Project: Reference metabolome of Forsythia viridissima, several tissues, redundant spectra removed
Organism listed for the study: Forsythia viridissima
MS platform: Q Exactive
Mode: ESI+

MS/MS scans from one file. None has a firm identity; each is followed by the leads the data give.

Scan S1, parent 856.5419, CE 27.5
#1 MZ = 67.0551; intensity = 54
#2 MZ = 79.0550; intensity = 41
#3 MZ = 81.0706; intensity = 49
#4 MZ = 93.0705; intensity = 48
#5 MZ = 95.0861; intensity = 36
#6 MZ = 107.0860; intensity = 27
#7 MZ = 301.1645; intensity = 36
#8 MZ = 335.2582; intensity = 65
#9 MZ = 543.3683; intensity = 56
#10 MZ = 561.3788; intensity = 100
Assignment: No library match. Formula: undetermined. Low-mass fragments fit 107.0860 C8H11+, 95.0861 C7H11+, 93.0705 C7H9+.

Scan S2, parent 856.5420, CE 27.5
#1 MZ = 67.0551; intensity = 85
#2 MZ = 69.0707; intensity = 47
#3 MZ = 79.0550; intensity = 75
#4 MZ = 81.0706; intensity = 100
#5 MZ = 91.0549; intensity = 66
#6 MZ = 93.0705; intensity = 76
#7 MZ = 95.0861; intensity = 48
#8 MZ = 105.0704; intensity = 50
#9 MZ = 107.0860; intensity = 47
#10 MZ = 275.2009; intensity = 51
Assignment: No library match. Formula: undetermined. Low-mass fragments fit 107.0860 C8H11+, 105.0704 C8H9+, 95.0861 C7H11+, 93.0705 C7H9+, 91.0549 C7H7+. Often a marker: 91.0549 (benzyl or tropylium); isomers are possible.

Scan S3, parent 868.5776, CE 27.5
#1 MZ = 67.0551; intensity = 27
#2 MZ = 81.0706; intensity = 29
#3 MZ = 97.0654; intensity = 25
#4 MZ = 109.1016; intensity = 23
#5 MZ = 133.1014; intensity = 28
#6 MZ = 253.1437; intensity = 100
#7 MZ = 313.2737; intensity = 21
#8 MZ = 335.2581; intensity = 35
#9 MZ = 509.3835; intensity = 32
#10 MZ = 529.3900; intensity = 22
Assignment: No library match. Formula: undetermined. Low-mass fragments fit 133.1014 C10H13+, 109.1016 C8H13+, 97.0654 C6H9O+.

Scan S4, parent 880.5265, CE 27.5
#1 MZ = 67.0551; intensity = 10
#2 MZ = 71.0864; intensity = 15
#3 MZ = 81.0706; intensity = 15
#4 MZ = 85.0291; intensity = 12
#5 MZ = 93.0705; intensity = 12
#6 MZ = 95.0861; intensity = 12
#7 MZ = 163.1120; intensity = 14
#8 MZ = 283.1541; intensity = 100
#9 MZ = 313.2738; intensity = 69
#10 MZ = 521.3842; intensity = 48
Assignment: Likely formula C43H74O17 ([M+NH4]+, ion C43H78NO17+). Estimated probability 0.77.
Peak assignments: 521.3842 = C31H53O6+ | 313.2738 = C19H37O3+ | 283.1541 = C15H23O5+ | 163.1120 = C11H15O+ | 95.0861 = C7H11+ | 93.0705 = C7H9+ | 85.0291 = C4H5O2+ | 81.0706 = C6H9+ | 71.0864 = C5H11+ | 67.0551 = C5H7+

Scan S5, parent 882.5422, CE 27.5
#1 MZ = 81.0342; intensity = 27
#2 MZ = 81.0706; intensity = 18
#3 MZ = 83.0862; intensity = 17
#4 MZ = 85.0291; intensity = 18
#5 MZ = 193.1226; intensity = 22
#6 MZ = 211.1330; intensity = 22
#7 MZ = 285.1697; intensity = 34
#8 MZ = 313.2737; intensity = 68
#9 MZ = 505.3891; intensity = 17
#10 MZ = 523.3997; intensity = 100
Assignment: Likely formula C43H76O17 ([M+NH4]+, ion C43H80NO17+). Estimated probability 0.81.
Peak assignments: 523.3997 = C31H55O6+ | 505.3891 = C31H53O5+ | 313.2737 = C19H37O3+ | 285.1697 = C15H25O5+ | 211.1330 = C12H19O3+ | 193.1226 = C12H17O2+ | 85.0291 = C4H5O2+ | 83.0862 = C6H11+ | 81.0706 = C6H9+ | 81.0342 = C5H5O+

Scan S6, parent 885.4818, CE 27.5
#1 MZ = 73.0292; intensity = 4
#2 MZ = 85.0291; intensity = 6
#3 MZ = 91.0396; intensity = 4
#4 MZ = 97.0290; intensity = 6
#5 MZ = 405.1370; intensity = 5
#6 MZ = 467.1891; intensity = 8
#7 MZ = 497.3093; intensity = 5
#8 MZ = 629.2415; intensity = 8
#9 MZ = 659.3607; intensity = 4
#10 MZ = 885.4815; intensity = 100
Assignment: Likely formula C43H74O17 ([M+Na]+, ion C43H74NaO17+). Estimated probability 0.81.
Peak assignments: 885.4815 = C43H74NaO17+ (precursor) | 659.3607 = C31H56NaO13+ | 629.2415 = C27H42NaO15+ | 497.3093 = C25H46NaO8+ | 467.1891 = C21H32NaO10+ | 405.1370 = C15H26NaO11+ | 97.0290 = C5H5O2+ | 91.0396 = C3H7O3+ | 85.0291 = C4H5O2+ | 73.0292 = C3H5O2+

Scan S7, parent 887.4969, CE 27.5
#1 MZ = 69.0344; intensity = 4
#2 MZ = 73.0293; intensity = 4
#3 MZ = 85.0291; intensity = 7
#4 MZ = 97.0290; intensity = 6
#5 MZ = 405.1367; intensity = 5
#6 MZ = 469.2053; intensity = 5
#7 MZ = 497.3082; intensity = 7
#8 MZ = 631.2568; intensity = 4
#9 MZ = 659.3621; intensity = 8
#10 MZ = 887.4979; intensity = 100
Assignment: Likely formula C43H76O17 ([M+Na]+, ion C43H76NaO17+). Estimated probability 0.76.
Peak assignments: 887.4979 = C43H76NaO17+ (precursor) | 659.3621 = C31H56NaO13+ | 631.2568 = C27H44NaO15+ | 497.3082 = C25H46NaO8+ | 469.2053 = C21H34NaO10+ | 405.1367 = C15H26NaO11+ | 97.0290 = C5H5O2+ | 85.0291 = C4H5O2+ | 73.0293 = C3H5O2+ | 69.0344 = C4H5O+

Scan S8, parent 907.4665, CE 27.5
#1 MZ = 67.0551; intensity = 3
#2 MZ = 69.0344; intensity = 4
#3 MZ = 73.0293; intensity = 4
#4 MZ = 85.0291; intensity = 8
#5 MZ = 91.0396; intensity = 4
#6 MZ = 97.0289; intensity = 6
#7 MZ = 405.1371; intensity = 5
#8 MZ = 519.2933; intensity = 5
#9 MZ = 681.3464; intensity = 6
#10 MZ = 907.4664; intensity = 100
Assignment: Likely formula C45H72O17 ([M+Na]+, ion C45H72NaO17+). Estimated probability 0.85.
Peak assignments: 907.4664 = C45H72NaO17+ (precursor) | 681.3464 = C33H54NaO13+ | 519.2933 = C27H44NaO8+ | 405.1371 = C15H26NaO11+ | 97.0289 = C5H5O2+ | 91.0396 = C3H7O3+ | 85.0291 = C4H5O2+ | 73.0293 = C3H5O2+ | 69.0344 = C4H5O+ | 67.0551 = C5H7+

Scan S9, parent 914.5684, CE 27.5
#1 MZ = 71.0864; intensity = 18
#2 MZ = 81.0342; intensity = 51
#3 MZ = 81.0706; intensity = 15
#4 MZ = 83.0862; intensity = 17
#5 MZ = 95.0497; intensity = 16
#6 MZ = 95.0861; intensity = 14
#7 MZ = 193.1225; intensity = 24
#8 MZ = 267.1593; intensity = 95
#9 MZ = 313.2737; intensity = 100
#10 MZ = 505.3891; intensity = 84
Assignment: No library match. Formula: undetermined. Low-mass fragments fit 95.0861 C7H11+, 95.0497 C6H7O+, 83.0862 C6H11+, 81.0342 C5H5O+.

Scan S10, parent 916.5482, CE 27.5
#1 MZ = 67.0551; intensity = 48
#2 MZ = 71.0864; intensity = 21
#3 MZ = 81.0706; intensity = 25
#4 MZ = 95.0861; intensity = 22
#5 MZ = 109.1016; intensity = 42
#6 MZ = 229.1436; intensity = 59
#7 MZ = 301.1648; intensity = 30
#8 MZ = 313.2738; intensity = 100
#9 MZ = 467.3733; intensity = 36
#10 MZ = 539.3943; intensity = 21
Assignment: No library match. Formula: undetermined. Low-mass fragments fit 109.1016 C8H13+, 95.0861 C7H11+.

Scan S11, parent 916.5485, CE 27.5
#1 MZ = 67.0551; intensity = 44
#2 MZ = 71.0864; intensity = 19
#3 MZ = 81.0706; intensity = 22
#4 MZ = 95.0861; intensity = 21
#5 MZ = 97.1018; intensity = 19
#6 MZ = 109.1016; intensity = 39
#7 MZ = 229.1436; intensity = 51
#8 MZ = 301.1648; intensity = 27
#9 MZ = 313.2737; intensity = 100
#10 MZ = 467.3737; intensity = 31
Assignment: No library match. Formula: undetermined. Low-mass fragments fit 109.1016 C8H13+, 97.1018 C7H13+, 95.0861 C7H11+.
